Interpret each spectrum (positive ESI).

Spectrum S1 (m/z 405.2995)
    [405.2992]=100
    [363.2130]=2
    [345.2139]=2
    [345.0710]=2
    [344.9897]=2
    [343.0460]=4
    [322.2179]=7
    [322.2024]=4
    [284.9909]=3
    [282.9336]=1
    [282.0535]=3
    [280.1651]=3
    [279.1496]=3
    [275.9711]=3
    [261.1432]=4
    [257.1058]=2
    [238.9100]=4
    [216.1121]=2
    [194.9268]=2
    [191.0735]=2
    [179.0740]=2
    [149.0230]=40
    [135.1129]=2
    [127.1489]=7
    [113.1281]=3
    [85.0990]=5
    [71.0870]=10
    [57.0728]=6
C25H41O4+; most likely C25H40O4 as [M+H]+. No structure assigned. Class: Benzene and substituted derivatives. Confidence 0.78. Elutes at 4.3 min.
Possible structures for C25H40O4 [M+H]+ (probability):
2-(15-methylhexadecoxycarbonyl)benzoic acid, CC(C)CCCCCCCCCCCCCCOC(=O)c1ccccc1C(=O)O: 6%
2-(14-methylhexadecoxycarbonyl)benzoic acid, CCC(C)CCCCCCCCCCCCCOC(=O)c1ccccc1C(=O)O: 5%
CC(C)CCCCCCOC(=O)c1ccccc1C(=O)OCCCCCC(C)C: 5%
2-(15-methylhexadecan-3-yloxycarbonyl)benzoic acid, CCC(CCCCCCCCCCCC(C)C)OC(=O)c1ccccc1C(=O)O: 4%
not listed: 80%
Assigned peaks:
m/z 405.2992 precursor
m/z 149.0230 C8H5O3+
m/z 127.1489 C9H19+

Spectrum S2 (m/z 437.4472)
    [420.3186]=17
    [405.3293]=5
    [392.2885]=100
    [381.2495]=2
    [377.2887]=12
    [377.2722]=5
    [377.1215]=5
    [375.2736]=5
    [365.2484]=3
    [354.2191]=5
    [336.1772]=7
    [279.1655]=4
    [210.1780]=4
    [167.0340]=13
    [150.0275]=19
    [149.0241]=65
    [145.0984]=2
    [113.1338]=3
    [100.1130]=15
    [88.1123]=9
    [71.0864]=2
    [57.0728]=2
Low-mass fragments fit 100.1130 C6H14N+, 88.1123 C5H14N+. Elutes at 4.4 min.

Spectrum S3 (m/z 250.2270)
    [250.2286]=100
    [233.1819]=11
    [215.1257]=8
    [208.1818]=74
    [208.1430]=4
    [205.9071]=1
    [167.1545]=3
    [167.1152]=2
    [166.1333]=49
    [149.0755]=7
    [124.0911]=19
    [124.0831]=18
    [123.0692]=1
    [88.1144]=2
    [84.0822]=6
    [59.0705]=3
C15H28N3+; most likely C15H27N3 as [M+H]+. No structure assigned. This scan alone may not settle the call. Confidence 0.80. Elutes at 4.9 min.
Assigned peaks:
m/z 250.2286 precursor
m/z 208.1818 C12H22N3+
m/z 167.1545 C10H19N2+
m/z 166.1333 C9H16N3+

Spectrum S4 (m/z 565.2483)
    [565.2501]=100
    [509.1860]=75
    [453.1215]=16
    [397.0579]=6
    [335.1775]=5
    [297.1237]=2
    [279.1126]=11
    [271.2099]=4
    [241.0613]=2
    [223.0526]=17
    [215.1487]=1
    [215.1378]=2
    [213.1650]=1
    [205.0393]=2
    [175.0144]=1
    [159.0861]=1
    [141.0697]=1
Best ion formula, uncertain: C29H43O7P2+. Confidence 0.58. Elutes at 4.6 min.
Assigned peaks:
m/z 565.2501 precursor
m/z 509.1860 C25H35O7P2+
m/z 453.1215 C21H27O7P2+
m/z 397.0579 C17H19O7P2+
m/z 223.0526 C11H12O3P+

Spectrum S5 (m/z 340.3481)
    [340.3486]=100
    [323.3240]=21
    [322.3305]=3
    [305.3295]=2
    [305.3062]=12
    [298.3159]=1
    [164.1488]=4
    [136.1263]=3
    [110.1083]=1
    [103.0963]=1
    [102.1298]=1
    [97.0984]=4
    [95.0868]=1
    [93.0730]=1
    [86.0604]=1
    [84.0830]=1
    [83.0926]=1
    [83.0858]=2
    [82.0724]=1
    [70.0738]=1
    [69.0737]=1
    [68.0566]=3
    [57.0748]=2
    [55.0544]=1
The ion is C22H44NO+. What was isolated is the M+2 isotope of that ion. Elutes at 4.4 min.

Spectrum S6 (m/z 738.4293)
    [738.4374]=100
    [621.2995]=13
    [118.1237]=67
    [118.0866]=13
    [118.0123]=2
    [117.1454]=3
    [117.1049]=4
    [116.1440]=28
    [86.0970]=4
Low-mass fragments fit 118.1237 C6H16NO+, 118.0866 C5H12NO2+, 116.1440 C7H18N+, 86.0970 C5H12N+. Elutes at 4.6 min.

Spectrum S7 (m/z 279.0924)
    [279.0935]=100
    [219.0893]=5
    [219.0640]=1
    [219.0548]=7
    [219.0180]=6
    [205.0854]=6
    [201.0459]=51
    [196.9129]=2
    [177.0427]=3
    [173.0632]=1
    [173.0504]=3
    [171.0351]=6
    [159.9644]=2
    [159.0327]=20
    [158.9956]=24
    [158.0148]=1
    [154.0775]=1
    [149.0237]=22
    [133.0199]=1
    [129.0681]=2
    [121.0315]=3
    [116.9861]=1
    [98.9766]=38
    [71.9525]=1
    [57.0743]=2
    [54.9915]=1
Triphenylphosphine oxide, O=P(c1ccccc1)(c1ccccc1)c1ccccc1 or a close isomer (C18H15OP, [M+H]+). Elutes at 4.9 min.

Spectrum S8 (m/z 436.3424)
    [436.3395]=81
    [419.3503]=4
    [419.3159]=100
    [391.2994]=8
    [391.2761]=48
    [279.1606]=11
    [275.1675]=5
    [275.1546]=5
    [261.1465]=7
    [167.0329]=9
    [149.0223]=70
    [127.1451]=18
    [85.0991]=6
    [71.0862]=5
[M+NH4]+ of C26H42O4; probably Diisononyl phthalate, CC(C)CCCCCCOC(=O)c1ccccc1C(=O)OCCCCCCC(C)C or a near isomer. Class: Benzene and substituted derivatives. Confidence 0.72. Elutes at 4.8 min.
Possible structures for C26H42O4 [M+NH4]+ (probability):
Diisononyl phthalate, CC(C)CCCCCCOC(=O)c1ccccc1C(=O)OCCCCCCC(C)C: 72%
Bis(3,5,5-trimethylhexyl) phthalate, CC(CCOC(=O)c1ccccc1C(=O)OCCC(C)CC(C)(C)C)CC(C)(C)C: 6%
Dinonyl phthalate, CCCCCCCCCOC(=O)c1ccccc1C(=O)OCCCCCCCCC: 3%
not listed: 19%
Assigned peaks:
m/z 436.3395 precursor
m/z 419.3159 C26H43O4+
m/z 279.1606 C16H23O4+
m/z 167.0329 C8H7O4+
m/z 149.0223 C8H5O3+
m/z 71.0862 C5H11+

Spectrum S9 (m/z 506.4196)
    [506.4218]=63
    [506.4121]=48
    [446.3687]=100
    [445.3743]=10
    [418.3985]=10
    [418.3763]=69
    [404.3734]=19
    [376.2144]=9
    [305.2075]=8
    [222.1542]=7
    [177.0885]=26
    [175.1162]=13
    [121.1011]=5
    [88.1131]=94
Low-mass fragments fit 121.1011 C9H13+, 88.1131 C5H14N+. Elutes at 4.8 min.

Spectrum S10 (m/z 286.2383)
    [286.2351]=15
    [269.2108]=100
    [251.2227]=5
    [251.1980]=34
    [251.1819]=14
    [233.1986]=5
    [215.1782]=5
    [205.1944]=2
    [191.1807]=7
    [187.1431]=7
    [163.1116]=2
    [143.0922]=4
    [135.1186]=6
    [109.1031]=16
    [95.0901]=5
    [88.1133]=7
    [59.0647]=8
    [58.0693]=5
Best ion formula, uncertain: C16H32NO3+. Confidence 0.79. Elutes at 4.9 min.
Assigned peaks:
m/z 286.2351 precursor
m/z 269.2108 C16H29O3+
m/z 215.1782 C16H23+
m/z 191.1807 C14H23+
m/z 88.1133 C5H14N+

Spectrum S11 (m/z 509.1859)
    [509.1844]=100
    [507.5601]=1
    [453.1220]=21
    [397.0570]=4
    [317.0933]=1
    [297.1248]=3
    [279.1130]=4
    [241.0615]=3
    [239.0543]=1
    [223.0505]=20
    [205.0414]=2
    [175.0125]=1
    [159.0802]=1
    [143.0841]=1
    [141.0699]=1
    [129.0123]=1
Likely metal adduct ion. Confidence 0.66. Elutes at 4.6 min.

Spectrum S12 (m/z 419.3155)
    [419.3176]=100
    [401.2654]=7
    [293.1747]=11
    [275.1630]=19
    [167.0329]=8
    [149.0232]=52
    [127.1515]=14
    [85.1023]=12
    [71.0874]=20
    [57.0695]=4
[M+H]+ of C26H42O4; probably Diisononyl phthalate, CC(C)CCCCCCOC(=O)c1ccccc1C(=O)OCCCCCCC(C)C or a near isomer. Class: Benzene and substituted derivatives. Confidence 0.76. Elutes at 4.6 min.
Possible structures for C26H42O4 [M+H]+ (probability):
Diisononyl phthalate, CC(C)CCCCCCOC(=O)c1ccccc1C(=O)OCCCCCCC(C)C: 76%
Bis(3,5,5-trimethylhexyl) phthalate, CC(CCOC(=O)c1ccccc1C(=O)OCCC(C)CC(C)(C)C)CC(C)(C)C: 8%
not listed: 16%
Assigned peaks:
m/z 419.3176 precursor
m/z 293.1747 C17H25O4+
m/z 275.1630 C17H23O3+
m/z 167.0329 C8H7O4+
m/z 149.0232 C8H5O3+
m/z 85.1023 C6H13+
m/z 57.0695 C4H9+

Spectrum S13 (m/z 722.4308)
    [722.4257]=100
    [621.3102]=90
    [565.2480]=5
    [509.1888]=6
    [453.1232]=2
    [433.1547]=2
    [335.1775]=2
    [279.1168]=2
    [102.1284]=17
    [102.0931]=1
Formula candidates: C35H64NO14+, score 0.18. Low-mass fragments fit 102.1284 C6H16N+. Elutes at 4.6 min.

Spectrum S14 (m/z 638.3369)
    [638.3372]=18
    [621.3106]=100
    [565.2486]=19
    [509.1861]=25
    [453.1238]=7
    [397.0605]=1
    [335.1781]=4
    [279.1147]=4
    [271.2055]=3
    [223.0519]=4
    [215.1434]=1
Best ion formula, uncertain: C33H54NO7P2+. Confidence 0.59. Elutes at 4.7 min.
Possible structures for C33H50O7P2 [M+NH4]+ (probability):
CC(C)(C)c1ccc(OP2OCC3(CO2)COP(=O)(Oc2ccc(C(C)(C)C)cc2C(C)(C)C)OC3)c(C(C)(C)C)c1: 37%
not listed: 63%
Assigned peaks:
m/z 638.3372 precursor
m/z 621.3106 C33H51O7P2+
m/z 565.2486 C29H43O7P2+
m/z 509.1861 C25H35O7P2+
m/z 453.1238 C21H27O7P2+

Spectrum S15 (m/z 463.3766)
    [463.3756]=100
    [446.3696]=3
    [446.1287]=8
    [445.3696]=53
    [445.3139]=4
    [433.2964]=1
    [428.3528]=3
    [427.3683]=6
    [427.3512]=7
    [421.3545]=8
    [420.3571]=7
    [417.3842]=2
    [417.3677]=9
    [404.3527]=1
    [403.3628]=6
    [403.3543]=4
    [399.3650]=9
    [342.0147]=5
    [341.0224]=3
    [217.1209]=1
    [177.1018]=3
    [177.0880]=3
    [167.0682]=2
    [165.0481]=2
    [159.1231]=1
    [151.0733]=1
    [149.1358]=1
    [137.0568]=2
C29H51O4+; most likely C29H50O4 as [M+H]+. No structure assigned. This scan alone may not settle the call. Confidence 0.82. Elutes at 4.9 min.
Possible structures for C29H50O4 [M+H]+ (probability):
CC1=C(C)C(=O)C2(CCC(C)(O)CCCC(C)CCCC(C)CCCC(C)C)OC2(C)C1=O: 11%
Alpha-Tocospiro A, CC(=O)C1(O)C(C)=C(C)C(=O)C12CCC(C)(CCCC(C)CCCC(C)CCCC(C)C)O2: 10%
CC1=C(CCC(C)(O)CCCC(C)CCCC(C)CCCC(C)C)C(=O)C2(C)OC2(C)C1=O: 10%
CC(=O)C12OC(C)(CCCC(C)CCCC(C)CCCC(C)C)CCC1(O)C(=O)C(C)=C2C: 5%
CC1=C2CCC(C)(CCCC(C)CCCC(C)CCCC(C)C)OC23OC3(C)C(C)(O)C1=O: 3%
not listed: 61%
Assigned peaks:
m/z 463.3756 precursor
m/z 445.3696 C29H49O3+
m/z 420.3571 C27H48O3+•
m/z 399.3650 C28H47O+

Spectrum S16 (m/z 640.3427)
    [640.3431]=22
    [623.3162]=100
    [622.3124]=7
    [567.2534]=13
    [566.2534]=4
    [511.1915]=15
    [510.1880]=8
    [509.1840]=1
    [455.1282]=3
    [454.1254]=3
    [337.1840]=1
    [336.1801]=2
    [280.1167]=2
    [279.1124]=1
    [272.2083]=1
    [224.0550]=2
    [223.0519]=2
Formula candidates: C31H50N3O11+, score 0.23. Neutral losses: NH3 to 623.3162. Elutes at 4.7 min.

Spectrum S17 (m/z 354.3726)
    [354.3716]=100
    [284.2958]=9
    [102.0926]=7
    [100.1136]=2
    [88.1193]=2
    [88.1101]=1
The ion is C23H48NO+. This scan alone may not settle the call. Elutes at 4.9 min.

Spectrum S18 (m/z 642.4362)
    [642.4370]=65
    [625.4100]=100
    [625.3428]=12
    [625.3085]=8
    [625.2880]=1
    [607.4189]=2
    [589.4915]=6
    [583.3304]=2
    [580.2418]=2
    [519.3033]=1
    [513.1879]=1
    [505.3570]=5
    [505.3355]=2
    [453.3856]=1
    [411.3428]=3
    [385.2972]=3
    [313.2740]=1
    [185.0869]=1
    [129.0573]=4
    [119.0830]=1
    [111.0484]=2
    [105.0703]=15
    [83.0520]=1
Neutral losses: NH3 to 625.4100. Low-mass fragments fit 105.0703 C8H9+. Elutes at 4.9 min.

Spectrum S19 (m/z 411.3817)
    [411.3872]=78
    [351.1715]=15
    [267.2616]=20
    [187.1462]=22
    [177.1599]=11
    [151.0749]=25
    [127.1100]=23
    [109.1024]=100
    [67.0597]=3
Best ion formula, uncertain: C26H51O3+. This scan alone may not settle the call. Elutes at 4.5 min.

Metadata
Species: Homo sapiens
Run details: treatment: vehicle control (untreated); method: positive ion mode; material: white adipose tissue
Data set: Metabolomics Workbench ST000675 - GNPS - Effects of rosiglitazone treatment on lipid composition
